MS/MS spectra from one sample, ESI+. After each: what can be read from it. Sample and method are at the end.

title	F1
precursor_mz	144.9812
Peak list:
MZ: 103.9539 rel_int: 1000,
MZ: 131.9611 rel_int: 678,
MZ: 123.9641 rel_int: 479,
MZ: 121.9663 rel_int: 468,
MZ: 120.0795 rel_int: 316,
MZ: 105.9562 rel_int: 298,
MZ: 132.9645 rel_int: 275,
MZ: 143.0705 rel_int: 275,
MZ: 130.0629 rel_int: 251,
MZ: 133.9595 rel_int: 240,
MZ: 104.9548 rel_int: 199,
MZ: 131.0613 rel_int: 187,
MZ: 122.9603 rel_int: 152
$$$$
Likely inorganic or metal-containing ion. This scan alone may not settle the call. It comes off at 8.9 min.

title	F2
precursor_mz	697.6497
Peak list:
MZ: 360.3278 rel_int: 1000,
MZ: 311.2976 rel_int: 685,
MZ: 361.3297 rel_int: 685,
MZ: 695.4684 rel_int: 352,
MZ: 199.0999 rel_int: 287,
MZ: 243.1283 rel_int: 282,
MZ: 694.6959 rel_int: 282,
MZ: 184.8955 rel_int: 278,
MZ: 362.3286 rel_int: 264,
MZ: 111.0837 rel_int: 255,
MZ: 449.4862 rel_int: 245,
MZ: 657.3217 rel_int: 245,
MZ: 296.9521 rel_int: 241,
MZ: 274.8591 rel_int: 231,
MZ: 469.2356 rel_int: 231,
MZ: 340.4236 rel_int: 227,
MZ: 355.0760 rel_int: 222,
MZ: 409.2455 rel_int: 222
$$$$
Tentative composition C44H86N2NaO2+. Another ion of the same compound would help confirm this. Some main peaks are unassigned, so the spectrum may be mixed. It comes off at 8.3 min.

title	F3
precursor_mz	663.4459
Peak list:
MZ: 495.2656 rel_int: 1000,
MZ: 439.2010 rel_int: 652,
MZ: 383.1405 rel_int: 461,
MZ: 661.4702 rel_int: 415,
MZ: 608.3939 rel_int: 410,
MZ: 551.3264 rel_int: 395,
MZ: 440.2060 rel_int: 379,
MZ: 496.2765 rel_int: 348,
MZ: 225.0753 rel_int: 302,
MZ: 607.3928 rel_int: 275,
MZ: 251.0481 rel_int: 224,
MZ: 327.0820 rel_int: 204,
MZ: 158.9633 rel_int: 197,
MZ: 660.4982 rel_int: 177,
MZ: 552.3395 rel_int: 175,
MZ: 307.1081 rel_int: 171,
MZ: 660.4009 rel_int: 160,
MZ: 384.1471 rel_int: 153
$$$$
Tentative composition C42H64O4P+. This scan alone may not settle the call. It comes off at 8.6 min.
Chance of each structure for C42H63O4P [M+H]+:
  0.35 Tris(2,4-di-tert-butylphenyl)phosphate, CC(C)(C)c1ccc(OP(=O)(Oc2ccc(C(C)(C)C)cc2C(C)(C)C)Oc2ccc(C(C)(C)C)cc2C(C)(C)C)c(C(C)(C)C)c1
  0.05 tris(2,6-ditert-butylphenyl) phosphate, CC(C)(C)c1cccc(C(C)(C)C)c1OP(=O)(Oc1c(C(C)(C)C)cccc1C(C)(C)C)Oc1c(C(C)(C)C)cccc1C(C)(C)C
  0.60 other
Peak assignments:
  307.1081 C16H20O4P+
  383.1405 C22H24O4P+
  439.2010 C26H32O4P+
  495.2656 C30H40O4P+
  551.3264 C34H48O4P+
  607.3928 C38H56O4P+ loss of C4H8

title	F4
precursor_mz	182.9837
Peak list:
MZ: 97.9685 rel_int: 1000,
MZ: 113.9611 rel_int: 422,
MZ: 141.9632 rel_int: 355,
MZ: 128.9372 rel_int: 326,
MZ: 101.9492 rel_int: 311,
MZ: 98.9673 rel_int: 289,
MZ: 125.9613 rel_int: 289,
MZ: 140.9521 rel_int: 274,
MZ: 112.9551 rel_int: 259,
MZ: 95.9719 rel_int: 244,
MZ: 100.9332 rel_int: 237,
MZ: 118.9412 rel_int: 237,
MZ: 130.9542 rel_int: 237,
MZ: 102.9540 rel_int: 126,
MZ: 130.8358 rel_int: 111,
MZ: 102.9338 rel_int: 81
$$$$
Likely inorganic or metal-containing ion. This scan alone may not settle the call. It comes off at 9.6 min.

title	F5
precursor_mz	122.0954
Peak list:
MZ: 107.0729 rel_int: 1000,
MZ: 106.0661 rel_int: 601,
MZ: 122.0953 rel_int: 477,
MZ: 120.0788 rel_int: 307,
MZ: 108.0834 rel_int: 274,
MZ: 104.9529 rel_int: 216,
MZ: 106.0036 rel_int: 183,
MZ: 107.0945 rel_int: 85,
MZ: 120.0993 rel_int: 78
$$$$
Likely formula C8H11N ([M+H]+, ion C8H12N+). This scan alone may not settle the call. It comes off at 8.4 min.
Chance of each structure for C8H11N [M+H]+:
  0.31 N,N-Dimethylaniline, CN(C)c1ccccc1
  0.04 3,5-Xylidine, Cc1cc(C)cc(N)c1
  0.03 3,4-Dimethylaniline, Cc1ccc(N)cc1C
  0.62 other
Peak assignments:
  106.0661 C7H8N+ loss of CH4
  122.0953 precursor

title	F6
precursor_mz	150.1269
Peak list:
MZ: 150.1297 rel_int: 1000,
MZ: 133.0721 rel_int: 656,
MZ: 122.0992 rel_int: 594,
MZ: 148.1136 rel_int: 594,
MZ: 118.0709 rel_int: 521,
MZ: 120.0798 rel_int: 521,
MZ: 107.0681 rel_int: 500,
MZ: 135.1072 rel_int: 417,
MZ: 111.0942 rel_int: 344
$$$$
Tentative composition C10H16N+. Some main peaks are unassigned, so the spectrum may be mixed. It comes off at 9.0 min.

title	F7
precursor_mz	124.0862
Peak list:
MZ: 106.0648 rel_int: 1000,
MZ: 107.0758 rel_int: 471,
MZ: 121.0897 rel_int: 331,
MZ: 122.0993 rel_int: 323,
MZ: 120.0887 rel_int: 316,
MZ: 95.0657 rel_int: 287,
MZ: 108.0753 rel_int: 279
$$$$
Tentative composition C6H10N3+. This scan alone may not settle the call. Some main peaks are unassigned, so the spectrum may be mixed. It comes off at 8.8 min.

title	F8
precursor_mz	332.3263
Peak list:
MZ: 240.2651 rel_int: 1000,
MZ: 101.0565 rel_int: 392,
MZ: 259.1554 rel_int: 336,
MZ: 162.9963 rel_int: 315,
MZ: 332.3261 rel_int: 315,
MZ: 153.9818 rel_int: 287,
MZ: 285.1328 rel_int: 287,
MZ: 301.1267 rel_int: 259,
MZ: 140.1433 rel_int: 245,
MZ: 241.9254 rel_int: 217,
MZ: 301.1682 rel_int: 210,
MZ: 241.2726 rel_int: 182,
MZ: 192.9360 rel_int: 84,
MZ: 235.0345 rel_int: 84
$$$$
Tentative composition C23H42N+. This scan alone may not settle the call. Some main peaks are unassigned, so the spectrum may be mixed. It comes off at 8.5 min.

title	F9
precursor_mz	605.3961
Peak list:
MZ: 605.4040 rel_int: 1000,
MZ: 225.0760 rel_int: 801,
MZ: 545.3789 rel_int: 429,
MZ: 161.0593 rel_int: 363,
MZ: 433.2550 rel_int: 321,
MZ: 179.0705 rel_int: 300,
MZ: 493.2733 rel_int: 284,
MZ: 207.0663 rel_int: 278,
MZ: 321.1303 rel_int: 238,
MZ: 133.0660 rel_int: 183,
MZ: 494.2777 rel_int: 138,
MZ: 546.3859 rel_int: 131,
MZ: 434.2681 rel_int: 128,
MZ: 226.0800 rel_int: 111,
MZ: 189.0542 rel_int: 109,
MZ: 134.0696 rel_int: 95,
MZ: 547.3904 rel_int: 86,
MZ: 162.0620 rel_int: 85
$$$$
Tentative composition C33H58NaO8+. It comes off at 8.5 min.
Peak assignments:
  133.0660 C9H9O+
  179.0705 C10H11O3+
  207.0663 C11H11O4+
  433.2550 C23H38NaO6+
  493.2733 C25H42NaO8+
  545.3789 C31H54NaO6+ loss of C2H4O2
  605.4040 precursor

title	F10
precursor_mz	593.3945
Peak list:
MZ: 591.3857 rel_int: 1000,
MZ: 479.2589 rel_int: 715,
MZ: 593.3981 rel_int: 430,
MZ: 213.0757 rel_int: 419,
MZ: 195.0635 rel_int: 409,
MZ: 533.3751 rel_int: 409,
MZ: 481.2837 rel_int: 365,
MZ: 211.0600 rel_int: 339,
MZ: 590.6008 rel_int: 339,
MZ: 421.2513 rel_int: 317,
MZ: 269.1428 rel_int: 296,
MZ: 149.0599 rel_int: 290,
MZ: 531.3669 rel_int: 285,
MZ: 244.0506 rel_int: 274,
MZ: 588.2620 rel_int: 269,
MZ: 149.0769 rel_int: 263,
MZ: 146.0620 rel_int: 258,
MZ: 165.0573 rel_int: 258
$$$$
Tentative composition C32H58NaO8+. This scan alone may not settle the call. It comes off at 8.4 min.

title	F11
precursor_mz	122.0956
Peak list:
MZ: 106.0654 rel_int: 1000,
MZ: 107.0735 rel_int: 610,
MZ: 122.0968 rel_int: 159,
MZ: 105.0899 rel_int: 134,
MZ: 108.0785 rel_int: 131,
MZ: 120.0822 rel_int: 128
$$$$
[M+H]+ of C8H11N; best candidate, uncertain: N,N-Dimethylaniline, CN(C)c1ccccc1. It comes off at 9.0 min.
Chance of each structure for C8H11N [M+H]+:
  0.59 N,N-Dimethylaniline, CN(C)c1ccccc1
  0.05 2,4,6-Trimethylpyridine, Cc1cc(C)nc(C)c1
  0.36 other
Peak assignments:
  106.0654 C7H8N+ loss of CH4
  122.0968 precursor

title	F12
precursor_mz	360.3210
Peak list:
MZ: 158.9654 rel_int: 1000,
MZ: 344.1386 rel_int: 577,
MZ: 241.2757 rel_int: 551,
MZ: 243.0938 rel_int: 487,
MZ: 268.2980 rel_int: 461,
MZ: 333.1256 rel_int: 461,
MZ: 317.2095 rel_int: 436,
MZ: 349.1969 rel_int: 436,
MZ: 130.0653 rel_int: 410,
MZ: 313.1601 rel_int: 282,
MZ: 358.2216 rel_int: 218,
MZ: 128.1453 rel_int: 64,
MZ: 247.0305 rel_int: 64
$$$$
Tentative composition C22H43NNaO+. Another ion of the same compound would help confirm this. Some main peaks are unassigned, so the spectrum may be mixed. It comes off at 8.3 min.

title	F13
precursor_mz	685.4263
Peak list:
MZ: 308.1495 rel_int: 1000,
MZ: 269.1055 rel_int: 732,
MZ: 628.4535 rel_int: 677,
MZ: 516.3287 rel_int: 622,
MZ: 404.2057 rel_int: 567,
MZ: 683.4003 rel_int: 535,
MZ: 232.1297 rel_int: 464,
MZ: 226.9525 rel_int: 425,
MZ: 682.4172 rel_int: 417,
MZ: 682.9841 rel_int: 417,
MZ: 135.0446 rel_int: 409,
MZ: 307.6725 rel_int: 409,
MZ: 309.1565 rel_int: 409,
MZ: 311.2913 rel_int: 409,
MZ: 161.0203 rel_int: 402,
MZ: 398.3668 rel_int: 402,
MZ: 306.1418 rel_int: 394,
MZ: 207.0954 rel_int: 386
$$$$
Tentative composition C42H63NaO4P+. Another ion of the same compound would help confirm this. It comes off at 8.5 min.

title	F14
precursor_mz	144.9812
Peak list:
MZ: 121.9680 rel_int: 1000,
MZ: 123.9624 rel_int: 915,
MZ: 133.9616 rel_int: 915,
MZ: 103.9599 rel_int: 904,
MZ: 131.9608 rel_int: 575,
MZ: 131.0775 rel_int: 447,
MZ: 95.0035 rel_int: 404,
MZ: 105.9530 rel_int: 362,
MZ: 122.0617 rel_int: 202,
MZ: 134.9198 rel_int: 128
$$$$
Likely inorganic or metal-containing ion. It comes off at 8.4 min.

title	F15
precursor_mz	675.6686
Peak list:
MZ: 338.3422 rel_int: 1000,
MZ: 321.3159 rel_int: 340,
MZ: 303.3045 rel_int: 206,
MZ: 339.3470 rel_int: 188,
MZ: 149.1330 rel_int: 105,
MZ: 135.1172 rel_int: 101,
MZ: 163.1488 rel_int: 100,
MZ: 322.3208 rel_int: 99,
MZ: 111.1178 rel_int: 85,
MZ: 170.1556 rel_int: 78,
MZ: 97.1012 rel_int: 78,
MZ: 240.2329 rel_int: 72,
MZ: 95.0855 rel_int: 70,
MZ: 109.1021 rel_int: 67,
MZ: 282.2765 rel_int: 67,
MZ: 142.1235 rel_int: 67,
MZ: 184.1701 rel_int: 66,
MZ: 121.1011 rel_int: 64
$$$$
A weak lead: FA 22:1 amide, C22H43NO, [2M+H]+. Another ion of the same compound would help confirm this. It comes off at 8.3 min.
Peak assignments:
  95.0855 C7H11+
  97.1012 C7H13+
  109.1021 C8H13+
  111.1178 C8H15+
  121.1011 C9H13+
  135.1172 C10H15+
  142.1235 C8H16NO+
  149.1330 C11H17+
  163.1488 C12H19+
  170.1556 C10H20NO+
  184.1701 C11H22NO+
  240.2329 C15H30NO+
  321.3159 C22H41O+
  338.3422 C22H44NO+

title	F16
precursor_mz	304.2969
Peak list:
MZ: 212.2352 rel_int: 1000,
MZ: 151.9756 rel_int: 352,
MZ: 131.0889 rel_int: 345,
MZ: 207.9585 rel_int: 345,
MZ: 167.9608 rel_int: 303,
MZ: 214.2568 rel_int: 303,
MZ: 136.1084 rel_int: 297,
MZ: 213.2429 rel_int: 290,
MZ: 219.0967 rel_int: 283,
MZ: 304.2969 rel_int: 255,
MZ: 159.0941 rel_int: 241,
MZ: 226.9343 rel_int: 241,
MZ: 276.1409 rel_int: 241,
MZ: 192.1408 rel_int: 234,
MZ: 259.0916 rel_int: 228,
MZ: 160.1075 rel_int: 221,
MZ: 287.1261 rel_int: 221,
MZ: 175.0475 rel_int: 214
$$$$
Tentative composition C21H38N+. This scan alone may not settle the call. Some main peaks are unassigned, so the spectrum may be mixed. It comes off at 8.3 min.

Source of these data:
Instrument: maXis
Method: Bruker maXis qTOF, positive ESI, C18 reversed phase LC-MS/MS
Material: natural product library compound MLS000863593
Run type: standard
Project: NIH Natural Products Library
MassIVE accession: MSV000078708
